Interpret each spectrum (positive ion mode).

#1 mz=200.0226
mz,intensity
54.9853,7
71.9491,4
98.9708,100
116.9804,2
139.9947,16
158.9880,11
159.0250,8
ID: Reads as calcium adduct ion (CaC6H10NO4+). A better scan would help confirm this. tR 8 s.

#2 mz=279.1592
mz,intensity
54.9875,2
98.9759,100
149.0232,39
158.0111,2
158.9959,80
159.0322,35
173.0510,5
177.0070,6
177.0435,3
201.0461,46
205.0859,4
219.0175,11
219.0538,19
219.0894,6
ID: Reads as calcium adduct ion (CaC10H27N2O4+). tR 9 s.

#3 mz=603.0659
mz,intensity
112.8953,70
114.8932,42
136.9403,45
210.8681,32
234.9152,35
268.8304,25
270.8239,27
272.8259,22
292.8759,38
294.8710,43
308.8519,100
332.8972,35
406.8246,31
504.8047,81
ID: Reads as inorganic or metal-containing ion. tR 23 s.

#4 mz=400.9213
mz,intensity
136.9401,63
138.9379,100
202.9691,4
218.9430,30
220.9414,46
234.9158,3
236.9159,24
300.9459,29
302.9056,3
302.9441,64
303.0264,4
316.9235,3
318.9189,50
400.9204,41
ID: Reads as inorganic or metal-containing ion. tR 25 s.

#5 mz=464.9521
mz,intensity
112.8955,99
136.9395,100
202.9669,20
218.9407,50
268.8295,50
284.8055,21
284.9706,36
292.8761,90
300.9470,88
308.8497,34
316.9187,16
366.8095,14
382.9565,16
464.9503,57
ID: Reads as inorganic or metal-containing ion. tR 25 s.

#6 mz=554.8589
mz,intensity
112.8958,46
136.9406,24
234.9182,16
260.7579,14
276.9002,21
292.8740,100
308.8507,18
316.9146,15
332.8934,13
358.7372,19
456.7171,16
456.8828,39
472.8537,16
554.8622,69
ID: Reads as inorganic or metal-containing ion. tR 25 s.

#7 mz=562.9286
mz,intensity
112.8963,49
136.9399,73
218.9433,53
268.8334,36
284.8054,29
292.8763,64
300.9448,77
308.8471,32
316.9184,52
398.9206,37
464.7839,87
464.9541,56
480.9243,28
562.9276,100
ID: Reads as inorganic or metal-containing ion. tR 25 s.

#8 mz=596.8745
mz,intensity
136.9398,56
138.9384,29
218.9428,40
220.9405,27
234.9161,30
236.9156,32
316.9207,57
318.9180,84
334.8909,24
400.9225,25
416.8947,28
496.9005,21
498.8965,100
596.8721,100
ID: Reads as inorganic or metal-containing ion. tR 26 s.

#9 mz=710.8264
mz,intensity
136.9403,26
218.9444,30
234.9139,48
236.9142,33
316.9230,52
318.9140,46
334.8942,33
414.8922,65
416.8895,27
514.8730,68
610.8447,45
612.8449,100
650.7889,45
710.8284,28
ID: Reads as salt cluster ion (C9H13O20PNa7K2+). tR 29 s.

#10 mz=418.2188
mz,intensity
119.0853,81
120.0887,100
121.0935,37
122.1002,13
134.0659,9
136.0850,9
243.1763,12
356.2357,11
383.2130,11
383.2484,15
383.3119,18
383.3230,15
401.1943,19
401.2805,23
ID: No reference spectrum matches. No confident formula. Precursor loses NH3 to 401.1943. Fragments with one fitting formula: 119.0853 C9H11+. tR 38 s.

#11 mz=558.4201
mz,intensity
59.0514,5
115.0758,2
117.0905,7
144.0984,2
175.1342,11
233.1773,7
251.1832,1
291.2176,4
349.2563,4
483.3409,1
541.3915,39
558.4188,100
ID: [M+NH4]+ of C27H56O10; best candidate, uncertain: PPG (9), CC(O)COC(C)COC(C)COC(C)COC(C)COC(C)COC(C)COC(C)COC(C)CO. tR 39 s.
Peak assignments: 117.0905 C6H13O2+ | 175.1342 C9H19O3+ | 233.1773 C15H23NO+• | 291.2176 C15H31O5+ | 541.3915 C27H57O10+ (loss of NH3) | 558.4188 C27H60NO10+ (precursor)
Structure candidates for C27H56O10 [M+NH4]+, most likely first: 67% PPG (9), CC(O)COC(C)COC(C)COC(C)COC(C)COC(C)COC(C)COC(C)COC(C)CO | 33% other

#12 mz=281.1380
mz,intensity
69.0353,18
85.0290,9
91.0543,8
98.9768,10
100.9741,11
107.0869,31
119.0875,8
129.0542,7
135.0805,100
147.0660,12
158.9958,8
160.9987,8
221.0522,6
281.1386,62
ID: Tentative composition C15H21O5+. A better scan would help confirm this. tR 40 s.
Peak assignments: 85.0290 C4H5O2+ (loss of C11H16O3) | 91.0543 C7H7+ (loss of C8H14O5) | 129.0542 C6H9O3+ (loss of C9H12O2) | 135.0805 C9H11O+ (loss of C6H10O4) | 147.0660 C6H11O4+ (loss of C9H10O) | 281.1386 C15H21O5+ (precursor)

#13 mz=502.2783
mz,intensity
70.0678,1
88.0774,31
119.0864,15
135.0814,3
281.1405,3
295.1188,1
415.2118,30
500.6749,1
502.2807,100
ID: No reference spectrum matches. No confident formula. Fragments with one fitting formula: 135.0814 C9H11O+, 119.0864 C9H11+. tR 46 s.

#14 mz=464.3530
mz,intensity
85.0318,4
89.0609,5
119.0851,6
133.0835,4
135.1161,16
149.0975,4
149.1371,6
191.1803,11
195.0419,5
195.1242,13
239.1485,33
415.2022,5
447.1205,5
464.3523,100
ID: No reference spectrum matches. No confident formula. Fragments with one fitting formula: 119.0851 C9H11+, 89.0609 C4H9O2+. Possible markers: 89.0609 (polyethylene glycol unit). tR 52 s.

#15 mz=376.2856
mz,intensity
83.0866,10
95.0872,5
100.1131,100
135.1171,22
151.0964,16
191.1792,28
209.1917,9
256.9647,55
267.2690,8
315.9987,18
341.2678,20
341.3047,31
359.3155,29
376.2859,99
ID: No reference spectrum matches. No confident formula. Fragments with one fitting formula: 135.1171 C10H15+, 100.1131 C6H14N+, 83.0866 C6H11+. tR 53 s.

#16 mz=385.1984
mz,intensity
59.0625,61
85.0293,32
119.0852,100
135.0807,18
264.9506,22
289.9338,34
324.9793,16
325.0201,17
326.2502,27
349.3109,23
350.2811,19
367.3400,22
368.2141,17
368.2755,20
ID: Tentative composition C23H29O5+. tR 59 s.

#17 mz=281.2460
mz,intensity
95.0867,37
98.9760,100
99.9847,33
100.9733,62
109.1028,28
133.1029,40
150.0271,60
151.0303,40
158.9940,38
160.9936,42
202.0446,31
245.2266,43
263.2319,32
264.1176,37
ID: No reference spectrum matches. No confident formula. Precursor loses 2 H2O to 245.2266. tR 63 s.

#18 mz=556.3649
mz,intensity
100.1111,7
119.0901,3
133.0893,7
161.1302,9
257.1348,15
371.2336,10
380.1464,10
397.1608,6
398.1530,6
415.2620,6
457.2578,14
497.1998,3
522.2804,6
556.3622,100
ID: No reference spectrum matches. No confident formula. Fragments with one fitting formula: 100.1111 C6H14N+. tR 65 s.

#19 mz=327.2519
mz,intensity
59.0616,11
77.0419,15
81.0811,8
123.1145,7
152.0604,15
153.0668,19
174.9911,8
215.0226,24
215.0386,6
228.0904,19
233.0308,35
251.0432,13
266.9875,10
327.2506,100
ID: Tentative composition C19H35O4+. The call may need more than this one scan. tR 66 s.

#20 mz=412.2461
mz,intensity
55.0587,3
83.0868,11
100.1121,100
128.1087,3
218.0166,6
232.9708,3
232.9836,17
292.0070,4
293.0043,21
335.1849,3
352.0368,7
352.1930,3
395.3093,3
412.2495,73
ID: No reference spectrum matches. No confident formula. Fragments with one fitting formula: 100.1121 C6H14N+, 83.0868 C6H11+. tR 66 s.

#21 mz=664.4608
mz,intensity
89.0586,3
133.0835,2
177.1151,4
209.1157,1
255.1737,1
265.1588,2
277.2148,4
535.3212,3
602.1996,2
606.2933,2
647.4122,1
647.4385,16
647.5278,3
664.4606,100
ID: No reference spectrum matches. No confident formula. Precursor loses NH3 to 647.4385. Fragments with one fitting formula: 89.0586 C4H9O2+. Possible markers: 89.0586 (polyethylene glycol unit). tR 72 s.

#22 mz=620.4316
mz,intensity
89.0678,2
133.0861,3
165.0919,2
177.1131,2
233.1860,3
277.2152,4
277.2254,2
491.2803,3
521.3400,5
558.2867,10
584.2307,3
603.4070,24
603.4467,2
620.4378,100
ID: [M+NH4]+ of C32H58O10; best candidate, uncertain: Igepal CA, CC(C)(C)CC(C)(C)c1ccc(OCCOCCOCCOCCOCCOCCOCCOCCOCCO)cc1. A better scan would help confirm this. tR 75 s.
Peak assignments: 133.0861 C6H13O3+ | 165.0919 C10H13O2+ | 177.1131 C8H17O4+ | 277.2152 C18H29O2+ | 603.4070 C32H59O10+ (loss of NH3) | 620.4378 C32H62NO10+ (precursor)
Structure candidates for C32H58O10 [M+NH4]+, most likely first: 61% Igepal CA, CC(C)(C)CC(C)(C)c1ccc(OCCOCCOCCOCCOCCOCCOCCOCCOCCO)cc1 | 5% CCCCCCCCc1ccc(OCCOCCOCCOCCOCCOCCOCCOCCOCCO)cc1 | 34% other

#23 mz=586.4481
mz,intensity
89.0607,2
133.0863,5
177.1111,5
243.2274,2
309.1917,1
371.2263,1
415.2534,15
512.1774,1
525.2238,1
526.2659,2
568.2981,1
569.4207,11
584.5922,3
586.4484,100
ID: Tentatively CCCCCCCCCCCOCCOCCOCCOCCOCCOCCOCCOCCOCCO or a related isomer (C29H60O10, [M+NH4]+). Class: Organooxygen compounds. tR 82 s.
Peak assignments: 89.0607 C4H9O2+ | 133.0863 C6H13O3+ | 177.1111 C8H17O4+ | 309.1917 C14H29O7+ | 371.2263 C16H35O9+ | 415.2534 C18H39O10+ (loss of C11H25N) | 586.4484 C29H64NO10+ (precursor)
Structure candidates for C29H60O10 [M+NH4]+, most likely first: 24% CCCCCCCCCCCOCCOCCOCCOCCOCCOCCOCCOCCOCCO | 5% CCCCCCCCCC(C)OCCOCCOCCOCCOCCOCCOCCOCCOCCO (in silico) | 71% other

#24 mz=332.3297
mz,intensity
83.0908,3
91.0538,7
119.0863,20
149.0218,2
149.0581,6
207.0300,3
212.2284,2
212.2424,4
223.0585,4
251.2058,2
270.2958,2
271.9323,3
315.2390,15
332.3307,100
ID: The ion is C23H42N+. tR 88 s.

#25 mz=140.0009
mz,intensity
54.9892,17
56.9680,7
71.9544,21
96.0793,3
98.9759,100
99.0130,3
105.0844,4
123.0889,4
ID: Reads as inorganic or metal-containing ion. tR 96 s.

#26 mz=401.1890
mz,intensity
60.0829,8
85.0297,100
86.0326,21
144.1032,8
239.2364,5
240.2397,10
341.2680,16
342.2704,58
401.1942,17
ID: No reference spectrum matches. No confident formula. Fragments with one fitting formula: 144.1032 C7H14NO2+, 85.0297 C4H5O2+. tR 100 s.

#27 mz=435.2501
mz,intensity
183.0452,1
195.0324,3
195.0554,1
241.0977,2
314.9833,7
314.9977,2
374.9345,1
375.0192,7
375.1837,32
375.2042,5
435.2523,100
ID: Tentative composition C23H40KO5+. This ion alone may not settle the call. tR 100 s.

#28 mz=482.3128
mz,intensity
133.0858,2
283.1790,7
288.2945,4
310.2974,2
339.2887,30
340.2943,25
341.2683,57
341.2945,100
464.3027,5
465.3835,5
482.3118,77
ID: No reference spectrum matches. No confident formula. Precursor loses C2H8NO4P to 341.2945. tR 110 s.

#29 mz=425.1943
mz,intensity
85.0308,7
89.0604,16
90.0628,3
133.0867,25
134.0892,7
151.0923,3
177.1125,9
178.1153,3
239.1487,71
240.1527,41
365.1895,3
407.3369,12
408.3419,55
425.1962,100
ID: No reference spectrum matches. No confident formula. Fragments with one fitting formula: 133.0867 C6H13O3+, 89.0604 C4H9O2+. Possible markers: 133.0867 (polyethylene glycol unit), 89.0604 (polyethylene glycol unit). tR 112 s.

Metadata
Sample origin: Mus musculus
Time: 36 weeks of age
Genotype: db/+ heterozygote
Strain: BL6 (C57BL/6J)
Method: QTOF positive mode
Treatment: high-fat diet (54% kcal lard)
Material: sciatic nerve
Study: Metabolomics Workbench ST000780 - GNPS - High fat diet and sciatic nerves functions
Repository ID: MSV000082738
